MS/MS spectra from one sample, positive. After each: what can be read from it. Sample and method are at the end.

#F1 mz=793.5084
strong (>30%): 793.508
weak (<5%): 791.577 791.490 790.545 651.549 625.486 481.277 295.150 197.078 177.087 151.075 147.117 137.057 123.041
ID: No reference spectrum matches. No confident formula. Fragments with one fitting formula: 147.117 C11H15+. RT = 572 s

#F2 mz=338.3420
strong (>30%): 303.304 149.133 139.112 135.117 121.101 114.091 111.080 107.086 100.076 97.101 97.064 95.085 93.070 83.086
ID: Ion C22H44NO+, likely [M+H]+ of C22H43NO; structure open. Confidence 0.95. RT = 579 s.
Peak formulas, by exact mass: 83.086 C6H11+; 93.070 C7H9+; 95.085 C7H11+; 97.064 C6H9O+; 97.101 C7H13+; 100.076 C5H10NO+; 107.086 C8H11+; 111.080 C7H11O+; 114.091 C6H12NO+; 121.101 C9H13+; 135.117 C10H15+; 139.112 C9H15O+ (loss of C13H29N); 149.133 C11H17+ (loss of C11H27NO); 303.304 C22H39+ (loss of H2O + NH3)

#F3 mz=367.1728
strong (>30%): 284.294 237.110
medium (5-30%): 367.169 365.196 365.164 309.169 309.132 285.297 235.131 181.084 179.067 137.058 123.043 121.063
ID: Ion formula probably C17H28NaO7+. A better scan would help confirm this. RT = 579 s

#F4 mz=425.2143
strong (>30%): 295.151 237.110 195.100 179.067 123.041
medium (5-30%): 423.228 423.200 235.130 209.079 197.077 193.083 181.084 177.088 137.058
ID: Ion C20H34NaO8+, likely [M+Na]+ of C20H34O8; structure open. Confidence 0.89. RT = 580 s.
Peak formulas, by exact mass: 137.058 C6H10NaO2+; 181.084 C8H14NaO3+; 193.083 C9H14NaO3+; 195.100 C9H16NaO3+; 209.079 C9H14NaO4+; 235.130 C12H20NaO3+ (loss of C8H14O5); 295.151 C14H24NaO5+ (loss of C6H10O3)

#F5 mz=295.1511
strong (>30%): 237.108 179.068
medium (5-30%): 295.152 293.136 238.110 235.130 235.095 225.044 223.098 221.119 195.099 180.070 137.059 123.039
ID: Ion formula probably C14H24NaO5+. Confidence 0.80. RT = 584 s.
Ranked candidates for C14H24O5 [M+Na]+: 16% 1,2-bis[(4S)-2,2-dimethyl-1,3-dioxolan-4-yl]but-3-en-2-ol, C=CC(O)(CC1COC(C)(C)O1)C1COC(C)(C)O1; 84% not listed
Peak formulas, by exact mass: 179.068 C8H12NaO3+ (loss of C6H12O2); 195.099 C9H16NaO3+ (loss of C5H8O2); 235.095 C11H16NaO4+ (loss of C3H8O); 235.130 C12H20NaO3+ (loss of C2H4O2); 295.152 precursor

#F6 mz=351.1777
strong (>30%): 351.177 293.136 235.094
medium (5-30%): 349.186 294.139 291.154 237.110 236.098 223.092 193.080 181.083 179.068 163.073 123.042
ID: Ion C17H28NaO6+, likely [M+Na]+ of C17H28O6; structure open. Confidence 0.84. RT = 586 s.
Peak formulas, by exact mass: 163.073 C8H12NaO2+ (loss of C9H16O4); 179.068 C8H12NaO3+ (loss of C9H16O3); 181.083 C8H14NaO3+ (loss of C9H14O3); 235.094 C11H16NaO4+ (loss of C6H12O2); 293.136 C14H22NaO5+ (loss of C3H6O); 351.177 precursor

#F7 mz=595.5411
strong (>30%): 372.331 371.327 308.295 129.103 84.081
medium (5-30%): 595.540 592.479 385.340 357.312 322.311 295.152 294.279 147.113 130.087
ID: Tentatively 6-(hexadecanoylamino)-2-(tetradecanoylamino)hexanoic acid, CCCCCCCCCCCCCCCC(=O)NCCCCC(NC(=O)CCCCCCCCCCCCC)C(=O)O or a related isomer (C36H70N2O4, [M+H]+). A better scan would help confirm this. Confidence 0.51. RT = 588 s.
Ranked candidates for C36H70N2O4 [M+H]+: 21% 6-(hexadecanoylamino)-2-(tetradecanoylamino)hexanoic acid, CCCCCCCCCCCCCCCC(=O)NCCCCC(NC(=O)CCCCCCCCCCCCC)C(=O)O; 18% 2-(hexadecanoylamino)-6-(tetradecanoylamino)hexanoic acid, CCCCCCCCCCCCCCCC(=O)NC(CCCCNC(=O)CCCCCCCCCCCCC)C(=O)O; 61% not listed
Peak formulas, by exact mass: 84.081 C5H10N+; 129.103 C6H13N2O+; 130.087 C6H12NO2+; 147.113 C6H15N2O2+; 294.279 C19H36NO+; 308.295 C20H38NO+; 322.311 C21H40NO+; 357.312 C20H41N2O3+; 371.327 C21H43N2O3+; 595.540 precursor

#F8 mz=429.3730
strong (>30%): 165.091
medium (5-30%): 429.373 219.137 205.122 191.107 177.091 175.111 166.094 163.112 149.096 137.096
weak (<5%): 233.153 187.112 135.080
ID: Ion C29H49O2+, likely [M+H]+ of C29H48O2; structure open. Confidence 0.73. RT = 588 s.
Ranked candidates for C29H48O2 [M+H]+: 30% C=C(C)CCCC(C)CCCC(C)CCCC1(C)CCc2c(C)c(O)c(C)c(C)c2O1; 3% C=C(C)C(CCC(C)CCCC(C)C)CCC1(C)CCc2c(C)c(O)c(C)c(C)c2O1; 67% not listed
Peak formulas, by exact mass: 137.096 C9H13O+; 149.096 C10H13O+; 163.112 C11H15O+; 165.091 C10H13O2+; 175.111 C12H15O+; 177.091 C11H13O2+; 191.107 C12H15O2+; 205.122 C13H17O2+; 219.137 C14H19O2+; 429.373 precursor

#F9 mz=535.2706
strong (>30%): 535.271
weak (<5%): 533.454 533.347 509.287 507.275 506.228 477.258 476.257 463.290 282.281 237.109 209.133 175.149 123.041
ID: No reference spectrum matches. No confident formula. Precursor loses CO to 507.275. RT = 589 s

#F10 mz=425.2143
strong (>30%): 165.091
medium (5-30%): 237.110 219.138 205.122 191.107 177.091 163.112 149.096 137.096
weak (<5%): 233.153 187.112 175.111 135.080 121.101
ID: Ion C20H34NaO8+, likely [M+Na]+ of C20H34O8; structure open. A better scan would help confirm this. Confidence 0.81. RT = 591 s.
Peak formulas, by exact mass: 137.096 C9H13O+; 149.096 C10H13O+; 163.112 C11H15O+; 165.091 C10H13O2+; 175.111 C12H15O+; 177.091 C11H13O2+; 191.107 C12H15O2+; 205.122 C13H17O2+; 219.138 C14H19O2+; 233.153 C15H21O2+ (loss of C5H13NaO6)

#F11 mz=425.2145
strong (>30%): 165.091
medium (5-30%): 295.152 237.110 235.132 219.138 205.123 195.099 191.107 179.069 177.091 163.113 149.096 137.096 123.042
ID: Ion C20H34NaO8+, likely [M+Na]+ of C20H34O8; structure open. A better scan would help confirm this. Confidence 0.84. RT = 593 s.
Peak formulas, by exact mass: 137.096 C9H13O+; 149.096 C10H13O+; 163.113 C11H15O+; 165.091 C10H13O2+; 177.091 C11H13O2+; 179.069 C8H12NaO3+; 191.107 C12H15O2+; 195.099 C9H16NaO3+; 205.123 C13H17O2+; 219.138 C14H19O2+; 235.132 C14H19O3+ (loss of C6H15NaO5); 295.152 C14H24NaO5+ (loss of C6H10O3)

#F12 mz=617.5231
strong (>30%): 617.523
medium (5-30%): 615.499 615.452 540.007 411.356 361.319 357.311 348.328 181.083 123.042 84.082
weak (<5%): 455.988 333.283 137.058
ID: The ion is C36H70N2NaO4+. This ion alone may not settle the call. Confidence 0.97. RT = 594 s.
Peak formulas, by exact mass: 84.082 C5H10N+; 137.058 C6H10NaO2+; 181.083 C8H14NaO3+; 348.328 C23H42NO+; 357.311 C20H41N2O3+; 361.319 C21H42N2NaO+; 411.356 C22H48N2NaO3+; 617.523 precursor

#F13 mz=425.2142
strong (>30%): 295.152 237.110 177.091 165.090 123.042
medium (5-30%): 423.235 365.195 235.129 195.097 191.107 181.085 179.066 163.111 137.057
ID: Ion C20H34NaO8+, likely [M+Na]+ of C20H34O8; structure open. A better scan would help confirm this. Confidence 0.86. RT = 600 s.
Peak formulas, by exact mass: 137.057 C6H10NaO2+; 165.090 C8H14NaO2+; 177.091 C11H13O2+; 181.085 C8H14NaO3+; 191.107 C12H15O2+; 295.152 C14H24NaO5+ (loss of C6H10O3)

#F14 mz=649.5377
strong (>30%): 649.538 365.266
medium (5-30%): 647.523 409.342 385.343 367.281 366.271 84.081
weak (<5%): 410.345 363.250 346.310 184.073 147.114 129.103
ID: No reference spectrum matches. No confident formula. Fragments with one fitting formula: 129.103 C6H13N2O+, 84.081 C5H10N+. Often a marker: 84.081 (lysine or pipecolate immonium); isomers are possible. RT = 603 s

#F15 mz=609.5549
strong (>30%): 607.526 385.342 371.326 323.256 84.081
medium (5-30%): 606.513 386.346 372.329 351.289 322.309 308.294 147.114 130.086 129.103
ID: Ion C37H73N2O4+, likely [M+H]+ of C37H72N2O4; structure open. A better scan would help confirm this. Confidence 0.88. RT = 605 s.
Ranked candidates for C37H72N2O4 [M+H]+: 6% CCCCCCCCCCCCCCCC(=O)NCCCCC(NC(=O)CCCCCCCCCCCCCC)C(=O)O (in silico); 6% 2,5-bis(hexadecanoylamino)pentanoic acid, CCCCCCCCCCCCCCCC(=O)NCCCC(NC(=O)CCCCCCCCCCCCCCC)C(=O)O; 4% CCCCCCCCCCCCCCCC(=O)NC(CCCCNC(=O)CCCCCCCCCCCCCC)C(=O)O (in silico); 84% not listed
Peak formulas, by exact mass: 84.081 C5H10N+; 129.103 C6H13N2O+; 130.086 C6H12NO2+; 147.114 C6H15N2O2+; 308.294 C20H38NO+; 322.309 C21H40NO+; 351.289 C22H39O3+; 371.326 C21H43N2O3+; 385.342 C22H45N2O3+

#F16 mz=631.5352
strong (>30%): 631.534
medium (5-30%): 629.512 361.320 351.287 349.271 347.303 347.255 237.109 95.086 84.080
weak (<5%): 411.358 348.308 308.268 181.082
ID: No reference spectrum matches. No confident formula. Fragments with one fitting formula: 95.086 C7H11+, 84.080 C5H10N+. Often a marker: 84.080 (lysine or pipecolate immonium); isomers are possible. RT = 605 s

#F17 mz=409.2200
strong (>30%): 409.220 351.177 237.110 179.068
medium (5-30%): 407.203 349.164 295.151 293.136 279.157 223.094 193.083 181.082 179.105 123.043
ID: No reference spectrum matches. No confident formula. RT = 607 s

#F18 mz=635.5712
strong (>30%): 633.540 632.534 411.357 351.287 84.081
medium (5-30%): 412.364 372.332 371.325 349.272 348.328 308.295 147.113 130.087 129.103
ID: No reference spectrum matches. No confident formula. Fragments with one fitting formula: 147.113 C6H15N2O2+, 130.087 C6H12NO2+, 129.103 C6H13N2O+, 84.081 C5H10N+. Often a marker: 84.081 (lysine or pipecolate immonium); isomers are possible. RT = 608 s

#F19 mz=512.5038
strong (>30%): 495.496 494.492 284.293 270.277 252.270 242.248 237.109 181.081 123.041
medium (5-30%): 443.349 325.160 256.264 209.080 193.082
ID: Ion C32H66NO3+, likely [M+H]+ of C32H65NO3; structure open. Much of the strong signal is not assigned to this ion. RT = 612 s

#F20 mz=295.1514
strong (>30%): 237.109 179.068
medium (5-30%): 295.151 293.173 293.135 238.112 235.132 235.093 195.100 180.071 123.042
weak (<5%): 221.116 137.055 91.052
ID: Ion formula probably C14H24NaO5+. Confidence 0.80. RT = 615 s.
Ranked candidates for C14H24O5 [M+Na]+: 16% 1,2-bis[(4S)-2,2-dimethyl-1,3-dioxolan-4-yl]but-3-en-2-ol, C=CC(O)(CC1COC(C)(C)O1)C1COC(C)(C)O1; 84% not listed
Peak formulas, by exact mass: 179.068 C8H12NaO3+ (loss of C6H12O2); 195.100 C9H16NaO3+ (loss of C5H8O2); 221.116 C11H18NaO3+ (loss of C3H6O2); 235.132 C12H20NaO3+ (loss of C2H4O2); 295.151 precursor

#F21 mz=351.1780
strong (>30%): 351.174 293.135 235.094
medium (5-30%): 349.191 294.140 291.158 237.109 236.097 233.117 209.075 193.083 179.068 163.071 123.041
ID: Ion C17H28NaO6+, likely [M+Na]+ of C17H28O6; structure open. Confidence 0.83. RT = 616 s.
Peak formulas, by exact mass: 179.068 C8H12NaO3+ (loss of C9H16O3); 193.083 C9H14NaO3+ (loss of C8H14O3); 233.117 C14H17O3+ (loss of C3H11NaO3); 235.094 C11H16NaO4+ (loss of C6H12O2); 293.135 C14H22NaO5+ (loss of C3H6O)

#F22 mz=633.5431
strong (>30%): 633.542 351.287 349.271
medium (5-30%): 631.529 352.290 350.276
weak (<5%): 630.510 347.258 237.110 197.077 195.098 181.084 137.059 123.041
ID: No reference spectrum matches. Candidate ion formulas, none certain: C35H73N2O7+, score 0.11. RT = 620 s

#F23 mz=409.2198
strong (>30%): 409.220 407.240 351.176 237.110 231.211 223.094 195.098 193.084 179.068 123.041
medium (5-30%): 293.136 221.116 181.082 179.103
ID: Ion formula probably C20H34NaO7+. The call may need more than this one scan. Confidence 0.68. RT = 620 s.
Peak formulas, by exact mass: 179.068 C8H12NaO3+; 193.084 C9H14NaO3+; 195.098 C9H16NaO3+; 221.116 C11H18NaO3+ (loss of C9H16O4); 223.094 C10H16NaO4+ (loss of C10H18O3); 231.211 C17H27+ (loss of C3H7NaO7); 293.136 C14H22NaO5+ (loss of C6H12O2); 409.220 precursor

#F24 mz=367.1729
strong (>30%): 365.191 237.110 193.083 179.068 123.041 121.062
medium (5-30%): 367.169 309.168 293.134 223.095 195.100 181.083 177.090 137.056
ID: Ion C17H28NaO7+, likely [M+Na]+ of C17H28O7; structure open. A better scan would help confirm this. Confidence 0.79. RT = 621 s.
Peak formulas, by exact mass: 121.062 C6H10NaO+; 177.090 C9H14NaO2+ (loss of C8H14O5); 179.068 C8H12NaO3+ (loss of C9H16O4); 181.083 C8H14NaO3+ (loss of C9H14O4); 193.083 C9H14NaO3+ (loss of C8H14O4); 223.095 C10H16NaO4+ (loss of C7H12O3); 367.169 precursor

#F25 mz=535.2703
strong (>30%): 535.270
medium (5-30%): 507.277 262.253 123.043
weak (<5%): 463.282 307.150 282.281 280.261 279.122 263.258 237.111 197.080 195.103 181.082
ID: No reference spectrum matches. No confident formula. Precursor loses CO to 507.277. RT = 622 s

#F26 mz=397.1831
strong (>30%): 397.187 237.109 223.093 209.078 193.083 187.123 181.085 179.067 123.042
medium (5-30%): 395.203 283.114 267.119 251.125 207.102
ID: Ion C18H30NaO8+, likely [M+Na]+ of C18H30O8; structure open. A better scan would help confirm this. Confidence 0.84. RT = 625 s.
Peak formulas, by exact mass: 179.067 C8H12NaO3+; 193.083 C9H14NaO3+; 207.102 C12H15O3+ (loss of C6H15NaO5); 209.078 C9H14NaO4+ (loss of C9H16O4); 223.093 C10H16NaO4+ (loss of C8H14O4); 251.125 C12H20NaO4+ (loss of C6H10O4); 397.187 precursor

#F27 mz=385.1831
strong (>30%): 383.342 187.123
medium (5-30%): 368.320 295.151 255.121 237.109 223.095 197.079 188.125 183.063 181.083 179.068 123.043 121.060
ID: Ion formula probably C17H30NaO8+. This ion alone may not settle the call. Much of the strong signal is not assigned to this ion. RT = 628 s

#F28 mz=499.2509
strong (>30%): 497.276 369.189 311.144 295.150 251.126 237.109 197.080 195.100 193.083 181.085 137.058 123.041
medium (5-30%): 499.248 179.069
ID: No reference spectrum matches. No confident formula. RT = 638 s

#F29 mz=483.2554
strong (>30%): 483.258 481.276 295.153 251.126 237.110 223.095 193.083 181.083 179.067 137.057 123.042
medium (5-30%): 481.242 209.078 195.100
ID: Ion formula probably C23H40NaO9+. A better scan would help confirm this. Confidence 0.63. RT = 638 s.
Peak formulas, by exact mass: 137.057 C6H10NaO2+; 181.083 C8H14NaO3+; 193.083 C9H14NaO3+; 195.100 C9H16NaO3+; 209.078 C9H14NaO4+; 223.095 C10H16NaO4+; 251.126 C12H20NaO4+; 295.153 C14H24NaO5+ (loss of C9H16O4); 483.258 precursor

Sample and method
Organism: Ceratotherium simum simum
Acquired on: maXis
Preparation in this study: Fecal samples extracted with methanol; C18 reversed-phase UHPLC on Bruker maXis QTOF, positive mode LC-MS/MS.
Material: feces
Method: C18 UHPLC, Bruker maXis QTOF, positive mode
Extract: methanol
Title: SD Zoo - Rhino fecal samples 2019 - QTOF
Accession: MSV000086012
